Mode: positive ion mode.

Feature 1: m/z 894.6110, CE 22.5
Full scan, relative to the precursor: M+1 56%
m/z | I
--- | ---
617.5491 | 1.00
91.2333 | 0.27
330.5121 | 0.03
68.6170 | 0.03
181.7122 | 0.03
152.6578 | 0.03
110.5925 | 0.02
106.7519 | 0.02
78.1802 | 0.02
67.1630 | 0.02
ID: Ion formula probably C46H89NO13P+. This scan alone may not settle the call. Estimated probability 0.70. Eluted at 8.3 min.
Fragment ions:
  617.5491 C40H73O4+

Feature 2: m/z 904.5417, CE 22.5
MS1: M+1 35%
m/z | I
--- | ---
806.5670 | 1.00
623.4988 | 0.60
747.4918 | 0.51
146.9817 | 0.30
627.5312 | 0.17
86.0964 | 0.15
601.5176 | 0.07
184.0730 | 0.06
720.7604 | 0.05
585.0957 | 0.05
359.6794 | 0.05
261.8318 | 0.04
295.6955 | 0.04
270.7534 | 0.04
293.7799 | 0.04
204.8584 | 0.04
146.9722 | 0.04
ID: Losses from the precursor: H3PO4 to 806.5670. Small ions: 86.0964 C5H12N+. No formula scored well. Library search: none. Eluted at 8.3 min.

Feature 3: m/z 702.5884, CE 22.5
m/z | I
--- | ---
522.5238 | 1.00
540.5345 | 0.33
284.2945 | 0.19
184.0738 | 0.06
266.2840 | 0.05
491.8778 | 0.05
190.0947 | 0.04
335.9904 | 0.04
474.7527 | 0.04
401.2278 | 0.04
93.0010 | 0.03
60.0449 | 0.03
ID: Likely the lipid HexCer 34:0;O2 (C40H79NO8, [M+H]+). Estimated probability 0.72. Eluted at 8.4 min.
Fragment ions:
  266.2840 C18H36N+
  284.2945 C18H38NO+
  522.5238 C34H68NO2+
  540.5345 C34H70NO3+

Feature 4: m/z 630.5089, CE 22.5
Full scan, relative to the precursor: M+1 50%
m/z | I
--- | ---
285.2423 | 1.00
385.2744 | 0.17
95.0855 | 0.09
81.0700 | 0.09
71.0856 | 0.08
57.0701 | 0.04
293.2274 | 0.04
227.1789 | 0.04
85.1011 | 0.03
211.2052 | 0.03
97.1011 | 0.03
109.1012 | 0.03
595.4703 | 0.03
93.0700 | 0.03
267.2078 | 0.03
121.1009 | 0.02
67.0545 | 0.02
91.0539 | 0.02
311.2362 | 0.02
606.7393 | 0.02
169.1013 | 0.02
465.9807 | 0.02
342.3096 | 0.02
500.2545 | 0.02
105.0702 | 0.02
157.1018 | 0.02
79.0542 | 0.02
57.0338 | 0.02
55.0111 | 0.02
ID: Ion formula probably C39H68NO5+. Eluted at 8.4 min.
Fragment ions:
  57.0701 C4H9+
  71.0856 C5H11+
  81.0700 C6H9+
  95.0855 C7H11+
  285.2423 C17H33O3+
  293.2274 C22H29+
  385.2744 C25H37O3+

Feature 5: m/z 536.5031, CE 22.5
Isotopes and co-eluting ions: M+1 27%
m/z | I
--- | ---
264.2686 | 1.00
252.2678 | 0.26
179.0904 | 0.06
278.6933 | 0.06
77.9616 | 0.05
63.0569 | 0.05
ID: Ion C34H66NO3+, likely [M+H]+ of C34H65NO3; structure open. Class: Sphingolipids. Estimated probability 0.81. Eluted at 8.4 min.
Fragment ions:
  252.2678 C17H34N+
  264.2686 C18H34N+

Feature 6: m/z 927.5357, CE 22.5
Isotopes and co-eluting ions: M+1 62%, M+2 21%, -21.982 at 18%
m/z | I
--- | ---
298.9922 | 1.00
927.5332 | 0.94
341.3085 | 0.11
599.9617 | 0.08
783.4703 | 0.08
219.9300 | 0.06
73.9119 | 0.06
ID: Likely the lipid PI 38:3 (C47H85O13P, [M+K]+). This ion alone may not settle the call. Estimated probability 0.90. Eluted at 8.5 min.
Fragment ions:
  298.9922 C6H13KO9P+
  783.4703 C44H73KO7P+
  927.5332 C47H85KO13P+ precursor

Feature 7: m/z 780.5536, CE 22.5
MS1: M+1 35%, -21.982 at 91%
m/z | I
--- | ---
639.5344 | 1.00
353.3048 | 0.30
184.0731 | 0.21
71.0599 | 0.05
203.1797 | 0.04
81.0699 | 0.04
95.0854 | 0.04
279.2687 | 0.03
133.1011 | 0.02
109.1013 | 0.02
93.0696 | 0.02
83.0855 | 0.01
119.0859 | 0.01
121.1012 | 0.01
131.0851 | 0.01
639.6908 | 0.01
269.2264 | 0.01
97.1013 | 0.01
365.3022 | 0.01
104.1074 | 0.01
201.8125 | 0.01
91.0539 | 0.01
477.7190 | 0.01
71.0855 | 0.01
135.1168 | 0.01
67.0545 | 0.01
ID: The ion is C42H80NNaO8P+. Class: Glycerophospholipids. This ion alone may not settle the call. Estimated probability 0.98. Eluted at 8.6 min.
Fragment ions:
  353.3048 C22H41O3+

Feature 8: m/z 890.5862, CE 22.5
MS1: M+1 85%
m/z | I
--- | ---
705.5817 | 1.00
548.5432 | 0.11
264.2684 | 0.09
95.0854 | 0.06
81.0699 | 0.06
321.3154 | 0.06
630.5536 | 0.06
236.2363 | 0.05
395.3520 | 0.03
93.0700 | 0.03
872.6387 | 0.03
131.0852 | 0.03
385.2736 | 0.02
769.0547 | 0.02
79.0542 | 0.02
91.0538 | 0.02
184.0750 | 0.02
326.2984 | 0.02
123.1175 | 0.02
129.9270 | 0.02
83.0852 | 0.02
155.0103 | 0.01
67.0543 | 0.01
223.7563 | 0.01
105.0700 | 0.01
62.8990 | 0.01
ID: Tentatively the lipid PI 38:3 (C47H85O13P, [M+H]+). What was isolated is the M+1 isotope of that ion. Estimated probability 0.59. Eluted at 8.7 min.

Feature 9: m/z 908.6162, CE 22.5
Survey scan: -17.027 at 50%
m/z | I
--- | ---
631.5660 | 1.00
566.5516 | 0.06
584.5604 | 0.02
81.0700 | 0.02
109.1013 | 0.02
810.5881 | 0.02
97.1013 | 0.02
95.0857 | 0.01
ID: Likely the lipid PI 38:2 (C47H87O13P, [M+NH4]+). Estimated probability 0.75. Eluted at 8.8 min.
Fragment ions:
  566.5516 C36H72NO3+
  631.5660 C41H75O4+

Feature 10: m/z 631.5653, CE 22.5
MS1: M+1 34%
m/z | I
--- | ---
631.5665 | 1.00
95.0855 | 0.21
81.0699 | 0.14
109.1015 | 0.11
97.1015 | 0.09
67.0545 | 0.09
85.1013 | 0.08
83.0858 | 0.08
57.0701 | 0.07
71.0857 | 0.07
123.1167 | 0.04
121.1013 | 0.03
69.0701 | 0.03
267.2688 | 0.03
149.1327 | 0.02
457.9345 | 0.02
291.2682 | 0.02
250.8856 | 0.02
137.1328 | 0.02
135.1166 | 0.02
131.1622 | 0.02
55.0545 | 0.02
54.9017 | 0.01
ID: Ion C41H75O4+, likely [M+H-H2O]+ of C41H76O5; structure open. Class: Glycerolipids. Estimated probability 0.86. Eluted at 8.8 min.
Fragment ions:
  55.0545 C4H7+
  57.0701 C4H9+
  67.0545 C5H7+
  69.0701 C5H9+
  71.0857 C5H11+
  81.0699 C6H9+
  83.0858 C6H11+
  85.1013 C6H13+
  95.0855 C7H11+
  97.1015 C7H13+
  109.1015 C8H13+
  121.1013 C9H13+
  123.1167 C9H15+
  135.1166 C10H15+
  137.1328 C10H17+
  149.1327 C11H17+
  267.2688 C18H35O+
  291.2682 C20H35O+
  631.5665 C41H75O4+ precursor

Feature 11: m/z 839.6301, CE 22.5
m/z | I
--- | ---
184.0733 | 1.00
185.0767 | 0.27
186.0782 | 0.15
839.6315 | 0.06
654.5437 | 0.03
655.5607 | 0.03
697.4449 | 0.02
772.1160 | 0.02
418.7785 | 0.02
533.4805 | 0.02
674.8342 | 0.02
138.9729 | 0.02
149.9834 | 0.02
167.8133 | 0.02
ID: Ion formula probably C47H88N2O8P+. This ion alone may not settle the call. Estimated probability 0.72. Eluted at 8.8 min.
Fragment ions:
  184.0733 C5H15NO4P+
  839.6315 C47H88N2O8P+ precursor

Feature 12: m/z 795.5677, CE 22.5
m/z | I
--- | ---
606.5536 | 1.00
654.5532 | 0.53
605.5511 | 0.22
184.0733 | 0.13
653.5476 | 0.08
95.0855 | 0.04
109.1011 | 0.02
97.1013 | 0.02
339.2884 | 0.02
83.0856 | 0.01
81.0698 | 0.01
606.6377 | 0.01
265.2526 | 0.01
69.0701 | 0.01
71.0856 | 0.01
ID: Ion formula probably C45H81NO8P+. What was isolated is the M+1 isotope of that ion. Estimated probability 0.67. The spectrum may be mixed. Eluted at 8.9 min.

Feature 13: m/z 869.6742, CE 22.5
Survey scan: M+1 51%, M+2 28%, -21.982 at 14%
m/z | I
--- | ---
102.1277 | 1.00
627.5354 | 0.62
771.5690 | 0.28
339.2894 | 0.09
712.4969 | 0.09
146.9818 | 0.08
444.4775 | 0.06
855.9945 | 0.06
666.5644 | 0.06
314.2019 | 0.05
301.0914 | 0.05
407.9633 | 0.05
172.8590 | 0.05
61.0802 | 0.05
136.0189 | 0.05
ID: Ion formula probably C47H95N2NaO8P+. This ion alone may not settle the call. Estimated probability 0.57. Eluted at 8.9 min.
Fragment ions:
  102.1277 C6H16N+
  146.9818 C2H5NaO4P+

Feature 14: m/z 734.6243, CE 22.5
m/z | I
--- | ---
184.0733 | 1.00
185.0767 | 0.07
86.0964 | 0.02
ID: Lipid SM 36:0;O2 (C41H85N2O6P, [M+H]+); chains and positions are not fixed. What was isolated is the M+1 isotope of that ion. Estimated probability 0.93. The spectrum may be mixed. Eluted at 8.9 min.

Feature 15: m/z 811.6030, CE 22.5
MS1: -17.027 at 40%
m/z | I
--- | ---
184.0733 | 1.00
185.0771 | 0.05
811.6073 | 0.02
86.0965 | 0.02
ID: Lipid PC 38:4 (C46H84NO8P, [M+H]+); chains and positions are not fixed. What was isolated is the M+1 isotope of that ion. Estimated probability 0.91. Eluted at 9.0 min.

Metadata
Source: Homo sapiens
Mass spectrometer: Thermo Q Exactive Orbitrap
Run details: strain: HepG2; method: Reversed phase; Acquity CSH C18 (100 x 2.1mm, 1.7um); treatment: untreated control; material: HepG2 cells; time: 24 h; variable: Control
Dataset: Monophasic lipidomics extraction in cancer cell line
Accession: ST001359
